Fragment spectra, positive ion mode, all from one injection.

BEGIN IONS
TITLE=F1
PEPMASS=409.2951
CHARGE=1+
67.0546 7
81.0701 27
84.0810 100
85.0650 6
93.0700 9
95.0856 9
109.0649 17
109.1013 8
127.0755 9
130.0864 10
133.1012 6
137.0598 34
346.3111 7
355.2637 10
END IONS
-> Small ions: 109.1013 C8H13+, 95.0856 C7H11+, 93.0700 C7H9+, 84.0810 C5H10N+, 81.0701 C6H9+, 67.0546 C5H7+. No confident formula. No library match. It comes off at 5.0 min.

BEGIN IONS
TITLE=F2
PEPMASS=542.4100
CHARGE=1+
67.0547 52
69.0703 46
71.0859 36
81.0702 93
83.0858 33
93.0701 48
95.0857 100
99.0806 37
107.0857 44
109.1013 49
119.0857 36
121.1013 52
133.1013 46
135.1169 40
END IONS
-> Likely formula C30H52O7 ([M+NH4]+, ion C30H56NO7+). (p = 0.77). It comes off at 5.3 min.
Annotated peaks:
67.0547 = C5H7+
69.0703 = C5H9+
71.0859 = C5H11+
81.0702 = C6H9+
83.0858 = C6H11+
93.0701 = C7H9+
95.0857 = C7H11+
99.0806 = C6H11O+
107.0857 = C8H11+
109.1013 = C8H13+
119.0857 = C9H11+
135.1169 = C10H15+
Possible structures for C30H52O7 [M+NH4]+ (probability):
12% Cubensic acid, CCC(C)CC(C=C(C)C(O)C(C)C=CC(O)C(C)C=CC(O)C(C)C=C(C)C(O)C(C)C(=O)O)CO
12% C=CC(C=C(O)C(O)C(C)C=CC(O)C(C)CCC(O)C(C)C=C(C)C(O)C(C)C(=O)O)CC(C)CC
76% something else

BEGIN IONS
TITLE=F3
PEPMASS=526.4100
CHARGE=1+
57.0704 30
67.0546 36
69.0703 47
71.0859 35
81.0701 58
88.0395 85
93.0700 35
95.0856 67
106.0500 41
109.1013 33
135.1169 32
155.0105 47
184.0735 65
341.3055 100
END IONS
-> Ranked ion formulas (unconfirmed): C30H56NO6+, score 0.73. If C30H56NO6+: peaks explained: 341.3055 C21H41O3+, 135.1169 C10H15+, 109.1013 C8H13+, 95.0856 C7H11+, 93.0700 C7H9+, 81.0701 C6H9+, 71.0859 C5H11+, 69.0703 C5H9+, 67.0546 C5H7+, 57.0704 C4H9+. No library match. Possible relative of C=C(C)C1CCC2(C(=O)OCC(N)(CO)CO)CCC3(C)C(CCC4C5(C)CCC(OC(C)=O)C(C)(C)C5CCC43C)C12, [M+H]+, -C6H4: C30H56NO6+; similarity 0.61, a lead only. It comes off at 5.3 min.

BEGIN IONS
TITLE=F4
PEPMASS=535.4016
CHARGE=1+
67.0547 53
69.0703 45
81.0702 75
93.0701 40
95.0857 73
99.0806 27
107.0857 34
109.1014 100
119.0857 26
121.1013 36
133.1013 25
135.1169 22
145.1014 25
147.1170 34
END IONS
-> Likely formula C32H54O6 ([M+H]+, ion C32H55O6+). (p = 0.73). It comes off at 5.1 min.
Annotated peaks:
67.0547 = C5H7+
69.0703 = C5H9+
81.0702 = C6H9+
93.0701 = C7H9+
95.0857 = C7H11+
99.0806 = C6H11O+
107.0857 = C8H11+
109.1014 = C8H13+
119.0857 = C9H11+
135.1169 = C10H15+
145.1014 = C11H13+
147.1170 = C11H15+
Possible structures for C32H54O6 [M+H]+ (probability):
21% C=CC=CC(C)C1OC(=O)CCC=CC(C)C(O)CC(O)C=CC(C)C(O)C(C)CC(C)CCC(O)C1C
3% C=CC=CC(C)C(O)C(C)C1CCC(C)CC(C)C(O)C(C)C=CC(O)CC(O)C(C)C=CCCC(=O)O1
76% something else

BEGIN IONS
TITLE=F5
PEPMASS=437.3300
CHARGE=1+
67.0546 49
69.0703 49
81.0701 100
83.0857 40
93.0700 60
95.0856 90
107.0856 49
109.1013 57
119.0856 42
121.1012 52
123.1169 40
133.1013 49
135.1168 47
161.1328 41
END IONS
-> Small ions: 161.1328 C12H17+, 135.1168 C10H15+, 123.1169 C9H15+, 119.0856 C9H11+, 109.1013 C8H13+, 107.0856 C8H11+, 95.0856 C7H11+, 93.0700 C7H9+, 83.0857 C6H11+, 81.0701 C6H9+, 69.0703 C5H9+, 67.0546 C5H7+. No confident formula. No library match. It comes off at 5.4 min.

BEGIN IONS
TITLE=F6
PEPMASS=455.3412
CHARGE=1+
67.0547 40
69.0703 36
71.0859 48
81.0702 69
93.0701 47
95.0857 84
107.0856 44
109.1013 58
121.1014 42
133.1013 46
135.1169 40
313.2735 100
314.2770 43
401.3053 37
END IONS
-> Small ions: 135.1169 C10H15+, 109.1013 C8H13+, 107.0856 C8H11+, 95.0857 C7H11+, 93.0701 C7H9+, 81.0702 C6H9+, 71.0859 C5H11+, 69.0703 C5H9+, 67.0547 C5H7+. Ranked ion formulas (unconfirmed): C24H47N4O2S+, score 0.17. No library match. It comes off at 5.2 min.

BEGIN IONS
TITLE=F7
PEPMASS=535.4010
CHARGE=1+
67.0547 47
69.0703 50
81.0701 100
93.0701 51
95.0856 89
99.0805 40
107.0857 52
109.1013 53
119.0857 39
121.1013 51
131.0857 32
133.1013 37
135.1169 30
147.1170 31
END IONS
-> Likely formula C32H54O6 ([M+H]+, ion C32H55O6+). (p = 0.73). It comes off at 5.3 min.
Annotated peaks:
67.0547 = C5H7+
69.0703 = C5H9+
81.0701 = C6H9+
93.0701 = C7H9+
95.0856 = C7H11+
99.0805 = C6H11O+
107.0857 = C8H11+
109.1013 = C8H13+
119.0857 = C9H11+
131.0857 = C10H11+
135.1169 = C10H15+
147.1170 = C11H15+
Possible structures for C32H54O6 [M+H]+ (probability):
21% C=CC=CC(C)C1OC(=O)CCC=CC(C)C(O)CC(O)C=CC(C)C(O)C(C)CC(C)CCC(O)C1C
3% C=CC=CC(C)C(O)C(C)C1CCC(C)CC(C)C(O)C(C)C=CC(O)CC(O)C(C)C=CCCC(=O)O1
76% something else

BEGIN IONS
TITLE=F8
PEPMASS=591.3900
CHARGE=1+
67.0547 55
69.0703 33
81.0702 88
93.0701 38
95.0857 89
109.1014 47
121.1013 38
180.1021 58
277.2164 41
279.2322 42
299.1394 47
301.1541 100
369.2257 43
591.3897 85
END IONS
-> Small ions: 109.1014 C8H13+, 95.0857 C7H11+, 93.0701 C7H9+, 81.0702 C6H9+, 69.0703 C5H9+, 67.0547 C5H7+. No confident formula. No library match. It comes off at 5.1 min.

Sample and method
MS platform: Q Exactive
Run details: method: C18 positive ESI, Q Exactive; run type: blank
Data set: Amerindians UrbanizationGradient
